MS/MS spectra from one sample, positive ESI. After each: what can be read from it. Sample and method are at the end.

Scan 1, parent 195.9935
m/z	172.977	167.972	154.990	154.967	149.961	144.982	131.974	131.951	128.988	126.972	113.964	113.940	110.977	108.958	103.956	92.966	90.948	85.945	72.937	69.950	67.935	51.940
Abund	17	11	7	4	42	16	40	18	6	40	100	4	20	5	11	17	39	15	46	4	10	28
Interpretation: Reads as inorganic or metal-containing ion. RT = 845 s

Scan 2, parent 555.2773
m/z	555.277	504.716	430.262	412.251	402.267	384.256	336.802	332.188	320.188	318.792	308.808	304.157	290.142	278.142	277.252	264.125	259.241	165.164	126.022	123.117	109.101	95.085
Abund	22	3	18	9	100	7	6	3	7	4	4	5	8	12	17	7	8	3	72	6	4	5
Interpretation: Ion C24H47N2O8S2+, likely [M+H]+ of C24H46N2O8S2; structure open. RT = 846 s.
Peaks: m/z 555.277 precursor; m/z 430.262 C22H40NO5S+; m/z 412.251 C22H38NO4S+; m/z 402.267 C21H40NO4S+; m/z 384.256 C21H38NO3S+; m/z 320.188 C15H30NO4S+; m/z 304.157 C14H26NO4S+; m/z 290.142 C13H24NO4S+; m/z 278.142 C12H24NO4S+; m/z 277.252 C19H33O+; m/z 264.125 C11H22NO4S+; m/z 259.241 C19H31+; m/z 126.022 C2H8NO3S+; m/z 123.117 C9H15+; m/z 95.085 C7H11+

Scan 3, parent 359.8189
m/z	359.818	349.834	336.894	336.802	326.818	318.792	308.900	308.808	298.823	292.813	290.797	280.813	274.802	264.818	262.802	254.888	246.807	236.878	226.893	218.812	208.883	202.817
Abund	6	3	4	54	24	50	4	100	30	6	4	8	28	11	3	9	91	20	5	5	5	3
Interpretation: Reads as inorganic or metal-containing ion. RT = 847 s

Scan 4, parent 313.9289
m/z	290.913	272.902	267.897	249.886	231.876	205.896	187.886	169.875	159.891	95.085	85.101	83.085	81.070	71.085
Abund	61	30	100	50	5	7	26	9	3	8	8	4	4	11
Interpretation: Reads as inorganic or metal-containing ion. RT = 847 s

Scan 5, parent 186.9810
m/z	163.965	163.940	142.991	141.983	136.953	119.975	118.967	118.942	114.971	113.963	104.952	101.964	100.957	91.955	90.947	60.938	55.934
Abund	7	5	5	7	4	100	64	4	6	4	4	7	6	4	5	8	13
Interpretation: Reads as inorganic or metal-containing ion. RT = 847 s

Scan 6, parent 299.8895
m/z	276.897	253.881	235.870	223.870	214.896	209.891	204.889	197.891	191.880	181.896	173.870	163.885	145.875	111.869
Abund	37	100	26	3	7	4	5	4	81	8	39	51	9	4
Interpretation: Reads as inorganic or metal-containing ion. RT = 848 s

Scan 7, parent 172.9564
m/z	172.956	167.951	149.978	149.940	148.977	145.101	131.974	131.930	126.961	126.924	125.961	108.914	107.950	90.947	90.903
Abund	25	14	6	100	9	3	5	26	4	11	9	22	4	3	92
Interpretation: Reads as inorganic or metal-containing ion. RT = 848 s

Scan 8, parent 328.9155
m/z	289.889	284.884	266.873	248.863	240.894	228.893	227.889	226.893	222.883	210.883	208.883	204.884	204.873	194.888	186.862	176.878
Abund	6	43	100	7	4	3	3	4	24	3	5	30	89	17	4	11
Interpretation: Reads as inorganic or metal-containing ion. RT = 848 s

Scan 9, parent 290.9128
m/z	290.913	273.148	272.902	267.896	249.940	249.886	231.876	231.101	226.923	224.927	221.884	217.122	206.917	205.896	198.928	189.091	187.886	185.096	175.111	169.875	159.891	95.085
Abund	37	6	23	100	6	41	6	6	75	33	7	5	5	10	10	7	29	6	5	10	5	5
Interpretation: Reads as inorganic or metal-containing ion. RT = 848 s

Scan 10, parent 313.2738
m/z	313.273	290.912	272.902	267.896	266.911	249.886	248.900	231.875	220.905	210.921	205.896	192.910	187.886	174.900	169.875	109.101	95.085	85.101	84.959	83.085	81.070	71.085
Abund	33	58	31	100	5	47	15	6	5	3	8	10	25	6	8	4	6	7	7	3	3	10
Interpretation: Best ion formula, uncertain: C19H37O3+. Some main peaks are unassigned, so the spectrum may be mixed. RT = 849 s

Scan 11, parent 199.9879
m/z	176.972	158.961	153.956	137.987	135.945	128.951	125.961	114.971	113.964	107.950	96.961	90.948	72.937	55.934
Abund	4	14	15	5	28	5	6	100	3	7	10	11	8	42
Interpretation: Reads as inorganic or metal-containing ion. RT = 849 s

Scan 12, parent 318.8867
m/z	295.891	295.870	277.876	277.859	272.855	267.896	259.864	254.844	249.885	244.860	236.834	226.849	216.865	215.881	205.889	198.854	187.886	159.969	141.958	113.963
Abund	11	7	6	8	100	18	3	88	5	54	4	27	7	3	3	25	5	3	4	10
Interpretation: Reads as inorganic or metal-containing ion. RT = 850 s

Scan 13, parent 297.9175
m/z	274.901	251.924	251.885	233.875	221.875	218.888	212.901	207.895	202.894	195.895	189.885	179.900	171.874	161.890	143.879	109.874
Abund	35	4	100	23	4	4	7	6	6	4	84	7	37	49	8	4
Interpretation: Reads as inorganic or metal-containing ion. RT = 851 s

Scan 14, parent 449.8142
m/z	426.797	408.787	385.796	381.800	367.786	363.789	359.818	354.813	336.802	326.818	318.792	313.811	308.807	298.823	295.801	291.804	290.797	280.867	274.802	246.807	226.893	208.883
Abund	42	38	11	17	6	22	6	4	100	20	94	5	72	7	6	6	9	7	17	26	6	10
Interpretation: Reads as inorganic or metal-containing ion. RT = 851 s

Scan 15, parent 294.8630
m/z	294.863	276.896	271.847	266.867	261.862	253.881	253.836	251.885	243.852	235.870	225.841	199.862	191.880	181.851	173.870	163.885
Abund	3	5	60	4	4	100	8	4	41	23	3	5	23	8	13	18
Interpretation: Reads as inorganic or metal-containing ion. RT = 853 s

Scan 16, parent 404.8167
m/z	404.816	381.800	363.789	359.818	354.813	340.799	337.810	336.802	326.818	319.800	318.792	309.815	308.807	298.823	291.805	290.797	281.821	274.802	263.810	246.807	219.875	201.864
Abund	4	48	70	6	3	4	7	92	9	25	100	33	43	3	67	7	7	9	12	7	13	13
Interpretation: Reads as inorganic or metal-containing ion. RT = 853 s

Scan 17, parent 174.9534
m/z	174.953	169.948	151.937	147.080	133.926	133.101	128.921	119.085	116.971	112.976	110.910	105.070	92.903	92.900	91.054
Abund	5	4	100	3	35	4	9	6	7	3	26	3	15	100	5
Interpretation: Reads as inorganic or metal-containing ion. A better scan would help confirm this. RT = 854 s

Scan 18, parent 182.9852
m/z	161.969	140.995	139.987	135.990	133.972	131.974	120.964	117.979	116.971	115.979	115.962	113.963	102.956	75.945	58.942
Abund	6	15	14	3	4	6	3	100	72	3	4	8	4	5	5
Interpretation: Reads as inorganic or metal-containing ion. RT = 854 s

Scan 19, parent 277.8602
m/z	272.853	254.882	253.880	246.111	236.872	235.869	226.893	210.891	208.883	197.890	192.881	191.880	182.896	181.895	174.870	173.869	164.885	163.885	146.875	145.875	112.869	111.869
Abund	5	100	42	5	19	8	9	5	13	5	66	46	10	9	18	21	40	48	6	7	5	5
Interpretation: Reads as inorganic or metal-containing ion. RT = 854 s

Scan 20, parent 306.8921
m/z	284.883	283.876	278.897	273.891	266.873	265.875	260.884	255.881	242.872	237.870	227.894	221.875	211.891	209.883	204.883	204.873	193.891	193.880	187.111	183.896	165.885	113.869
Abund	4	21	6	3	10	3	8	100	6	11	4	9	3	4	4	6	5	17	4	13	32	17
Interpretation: Reads as inorganic or metal-containing ion. RT = 856 s

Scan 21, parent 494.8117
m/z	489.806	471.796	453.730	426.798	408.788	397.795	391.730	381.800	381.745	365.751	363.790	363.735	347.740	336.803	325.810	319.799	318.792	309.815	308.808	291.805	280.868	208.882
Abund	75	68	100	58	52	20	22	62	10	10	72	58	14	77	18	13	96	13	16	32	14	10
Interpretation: Reads as inorganic or metal-containing ion. RT = 858 s

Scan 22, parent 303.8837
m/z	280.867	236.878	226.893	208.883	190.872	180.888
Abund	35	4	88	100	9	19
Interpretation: Reads as inorganic or metal-containing ion. RT = 858 s

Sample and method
Instrument: Orbitrap Fusion Lumos
Study design: Interlaboratory comparison of LC-MS analysis of marine dissolved organic matter and algal (Synechococcus) extracts. Samples are algal extract (A), marine DOM matrix (M) and mixtures of the two at different ratios, run in replicates alongside blanks and a QC mix.
Method: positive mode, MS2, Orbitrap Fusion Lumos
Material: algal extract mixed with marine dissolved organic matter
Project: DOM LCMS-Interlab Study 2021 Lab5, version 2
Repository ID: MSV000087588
